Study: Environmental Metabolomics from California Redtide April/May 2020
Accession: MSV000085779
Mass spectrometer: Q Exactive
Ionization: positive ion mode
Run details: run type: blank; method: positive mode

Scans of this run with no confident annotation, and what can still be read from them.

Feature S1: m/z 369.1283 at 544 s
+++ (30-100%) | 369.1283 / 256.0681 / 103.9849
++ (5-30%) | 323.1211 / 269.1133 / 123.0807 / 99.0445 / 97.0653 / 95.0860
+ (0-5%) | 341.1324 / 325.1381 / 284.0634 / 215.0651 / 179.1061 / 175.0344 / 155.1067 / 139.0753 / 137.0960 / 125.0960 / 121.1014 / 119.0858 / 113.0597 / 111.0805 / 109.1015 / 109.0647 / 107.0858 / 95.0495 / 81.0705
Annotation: Fragments with one fitting formula: 99.0445 C5H7O2+, 97.0653 C6H9O+, 95.0860 C7H11+.

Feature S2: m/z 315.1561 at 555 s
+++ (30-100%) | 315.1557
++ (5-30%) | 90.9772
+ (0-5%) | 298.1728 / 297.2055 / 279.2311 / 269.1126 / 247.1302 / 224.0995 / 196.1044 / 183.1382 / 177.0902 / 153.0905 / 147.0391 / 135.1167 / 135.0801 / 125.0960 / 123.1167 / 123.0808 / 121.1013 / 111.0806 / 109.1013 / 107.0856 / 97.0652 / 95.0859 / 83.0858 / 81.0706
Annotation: Fragments with one fitting formula: 109.1013 C8H13+, 107.0856 C8H11+, 97.0652 C6H9O+, 95.0859 C7H11+, 81.0706 C6H9+.

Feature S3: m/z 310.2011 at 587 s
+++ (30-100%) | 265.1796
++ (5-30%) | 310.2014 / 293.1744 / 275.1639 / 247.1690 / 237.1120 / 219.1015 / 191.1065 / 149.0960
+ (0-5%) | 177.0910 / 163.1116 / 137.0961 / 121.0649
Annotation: Peaks explained: 237.1120 C13H17O4+, 191.1065 C12H15O2+, 149.0960 C10H13O+. The ion is C17H28NO4+.

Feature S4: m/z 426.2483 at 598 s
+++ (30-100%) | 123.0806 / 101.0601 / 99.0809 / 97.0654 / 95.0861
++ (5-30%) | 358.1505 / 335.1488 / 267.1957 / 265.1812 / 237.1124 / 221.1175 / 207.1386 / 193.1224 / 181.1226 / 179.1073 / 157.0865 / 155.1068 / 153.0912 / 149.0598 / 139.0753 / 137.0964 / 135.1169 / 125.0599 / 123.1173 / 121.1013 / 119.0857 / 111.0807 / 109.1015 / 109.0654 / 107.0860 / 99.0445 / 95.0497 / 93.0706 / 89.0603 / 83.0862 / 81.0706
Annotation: Assigned ions: 101.0601 C5H9O2+, 99.0809 C6H11O+. Ion C22H36NO7+, likely [M+NH4]+ of C22H32O7; structure open.

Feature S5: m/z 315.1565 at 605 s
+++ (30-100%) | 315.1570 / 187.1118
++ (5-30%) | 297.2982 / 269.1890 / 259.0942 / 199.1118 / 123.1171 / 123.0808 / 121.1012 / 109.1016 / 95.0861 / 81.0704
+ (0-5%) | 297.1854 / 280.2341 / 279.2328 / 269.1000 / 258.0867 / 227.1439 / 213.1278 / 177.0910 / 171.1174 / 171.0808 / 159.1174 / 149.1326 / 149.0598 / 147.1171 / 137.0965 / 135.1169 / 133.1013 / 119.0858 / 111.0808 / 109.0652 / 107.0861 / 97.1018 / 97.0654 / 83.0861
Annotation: Main product ions: 259.0942 C13H16NaO4+, 187.1118 C13H15O+, 123.1171 C9H15+, 109.1016 C8H13+, 95.0861 C7H11+, 81.0704 C6H9+. Tentative composition C17H24NaO4+.

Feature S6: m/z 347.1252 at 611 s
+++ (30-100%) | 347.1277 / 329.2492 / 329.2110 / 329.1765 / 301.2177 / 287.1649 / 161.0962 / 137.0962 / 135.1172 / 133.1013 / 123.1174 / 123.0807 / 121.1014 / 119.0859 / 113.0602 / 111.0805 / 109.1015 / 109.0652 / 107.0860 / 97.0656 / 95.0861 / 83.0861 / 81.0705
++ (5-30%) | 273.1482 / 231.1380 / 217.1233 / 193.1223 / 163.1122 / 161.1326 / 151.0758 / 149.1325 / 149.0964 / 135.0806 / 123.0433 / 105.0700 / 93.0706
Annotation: Ion C17H24KO5+, likely [M+K]+ of C17H24O5; structure open. Another ion of the same compound would help confirm this.

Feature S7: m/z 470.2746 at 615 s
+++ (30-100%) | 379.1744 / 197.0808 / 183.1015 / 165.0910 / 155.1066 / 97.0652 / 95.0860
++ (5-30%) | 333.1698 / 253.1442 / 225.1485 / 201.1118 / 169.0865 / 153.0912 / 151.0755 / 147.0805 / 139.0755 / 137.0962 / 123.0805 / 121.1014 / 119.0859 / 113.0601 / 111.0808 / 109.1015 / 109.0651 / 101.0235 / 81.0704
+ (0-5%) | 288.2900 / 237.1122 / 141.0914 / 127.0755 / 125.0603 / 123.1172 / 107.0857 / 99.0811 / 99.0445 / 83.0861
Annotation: Fragments: 197.0808 C10H13O4+, 183.1015 C10H15O3+, 155.1066 C9H15O2+. Ion C24H40NO8+, likely [M+NH4]+ of C24H36O8; structure open.

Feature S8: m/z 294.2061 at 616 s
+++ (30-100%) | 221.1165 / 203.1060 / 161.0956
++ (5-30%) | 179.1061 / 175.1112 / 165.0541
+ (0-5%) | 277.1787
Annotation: The ion is C17H28NO3+. Another ion of the same compound would help confirm this.

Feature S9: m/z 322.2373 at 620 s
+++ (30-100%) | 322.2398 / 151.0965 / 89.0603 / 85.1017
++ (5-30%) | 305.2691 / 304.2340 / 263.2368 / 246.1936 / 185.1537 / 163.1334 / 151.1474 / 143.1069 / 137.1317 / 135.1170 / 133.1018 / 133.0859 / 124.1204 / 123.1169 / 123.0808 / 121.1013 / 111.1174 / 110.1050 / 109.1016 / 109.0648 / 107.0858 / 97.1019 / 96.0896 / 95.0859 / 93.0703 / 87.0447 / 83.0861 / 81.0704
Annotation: Fragments: 109.1016 C8H13+, 85.1017 C6H13+. Ion C19H32NO3+, likely [M+NH4]+ of C19H28O3; structure open.

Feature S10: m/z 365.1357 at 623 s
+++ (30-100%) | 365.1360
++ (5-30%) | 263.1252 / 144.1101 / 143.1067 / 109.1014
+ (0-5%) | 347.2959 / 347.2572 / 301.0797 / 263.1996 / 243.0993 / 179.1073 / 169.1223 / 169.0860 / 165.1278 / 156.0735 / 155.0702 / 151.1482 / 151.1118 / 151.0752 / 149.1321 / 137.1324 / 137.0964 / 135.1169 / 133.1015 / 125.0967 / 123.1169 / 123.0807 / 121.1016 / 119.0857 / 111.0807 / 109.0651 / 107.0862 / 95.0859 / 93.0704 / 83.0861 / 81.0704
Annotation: Tentative composition C20H22NaO5+.

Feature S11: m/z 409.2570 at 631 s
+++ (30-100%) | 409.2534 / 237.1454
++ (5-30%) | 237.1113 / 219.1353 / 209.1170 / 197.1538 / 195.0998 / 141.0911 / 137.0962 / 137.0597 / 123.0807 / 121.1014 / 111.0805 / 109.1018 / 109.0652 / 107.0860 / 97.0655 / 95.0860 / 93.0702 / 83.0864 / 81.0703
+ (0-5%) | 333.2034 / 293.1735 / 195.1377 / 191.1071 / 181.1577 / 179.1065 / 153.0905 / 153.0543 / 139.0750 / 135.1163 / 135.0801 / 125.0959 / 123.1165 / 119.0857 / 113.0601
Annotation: Fragments with one fitting formula: 141.0911 C8H13O2+, 109.1018 C8H13+, 109.0652 C7H9O+, 107.0860 C8H11+, 97.0655 C6H9O+, 95.0860 C7H11+, 93.0702 C7H9+, 83.0864 C6H11+.

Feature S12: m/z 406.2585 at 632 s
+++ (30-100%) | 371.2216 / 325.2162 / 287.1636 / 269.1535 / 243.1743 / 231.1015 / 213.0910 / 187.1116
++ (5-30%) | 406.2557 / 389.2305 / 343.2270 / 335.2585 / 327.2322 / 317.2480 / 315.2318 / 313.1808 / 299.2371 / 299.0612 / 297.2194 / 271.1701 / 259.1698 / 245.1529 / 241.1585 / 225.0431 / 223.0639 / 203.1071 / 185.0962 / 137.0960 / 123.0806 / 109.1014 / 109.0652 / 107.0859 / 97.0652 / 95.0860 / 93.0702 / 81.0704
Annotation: Ion C23H36NO5+, likely [M+NH4]+ of C23H32O5; structure open.

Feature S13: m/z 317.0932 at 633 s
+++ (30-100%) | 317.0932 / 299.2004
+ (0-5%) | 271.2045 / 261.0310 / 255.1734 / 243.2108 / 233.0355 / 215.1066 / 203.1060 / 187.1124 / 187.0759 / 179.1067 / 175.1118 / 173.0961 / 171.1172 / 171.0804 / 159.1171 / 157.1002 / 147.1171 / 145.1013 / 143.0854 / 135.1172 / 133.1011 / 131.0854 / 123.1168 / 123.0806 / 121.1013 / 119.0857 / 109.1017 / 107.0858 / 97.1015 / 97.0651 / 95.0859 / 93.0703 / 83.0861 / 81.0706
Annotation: Fragments with one fitting formula: 159.1171 C12H15+, 145.1013 C11H13+, 135.1172 C10H15+, 133.1011 C10H13+, 109.1017 C8H13+, 95.0859 C7H11+, 81.0706 C6H9+.

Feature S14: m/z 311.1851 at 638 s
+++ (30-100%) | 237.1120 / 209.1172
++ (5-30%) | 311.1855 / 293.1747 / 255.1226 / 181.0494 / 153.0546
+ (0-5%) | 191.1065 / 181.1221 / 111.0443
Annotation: Ion C17H27O5+, likely [M+H]+ of C17H26O5; structure open.

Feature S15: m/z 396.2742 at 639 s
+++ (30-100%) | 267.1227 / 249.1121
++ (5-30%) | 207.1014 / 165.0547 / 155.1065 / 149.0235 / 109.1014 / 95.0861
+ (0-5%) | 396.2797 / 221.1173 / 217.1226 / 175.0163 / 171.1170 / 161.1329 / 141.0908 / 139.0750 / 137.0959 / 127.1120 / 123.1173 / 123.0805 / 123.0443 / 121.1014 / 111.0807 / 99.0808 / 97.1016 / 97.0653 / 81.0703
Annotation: Tentative composition C22H38NO5+. Some main peaks are unassigned, so the spectrum may be mixed.

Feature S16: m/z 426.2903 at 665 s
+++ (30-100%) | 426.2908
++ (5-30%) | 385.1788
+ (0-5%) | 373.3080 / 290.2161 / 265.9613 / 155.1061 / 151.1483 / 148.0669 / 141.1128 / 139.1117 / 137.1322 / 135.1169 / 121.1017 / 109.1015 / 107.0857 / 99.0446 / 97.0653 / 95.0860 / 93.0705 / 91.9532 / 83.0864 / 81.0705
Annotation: Fragments with one fitting formula: 151.1483 C11H19+, 135.1169 C10H15+, 109.1015 C8H13+, 107.0857 C8H11+, 99.0446 C5H7O2+, 97.0653 C6H9O+, 95.0860 C7H11+, 83.0864 C6H11+.
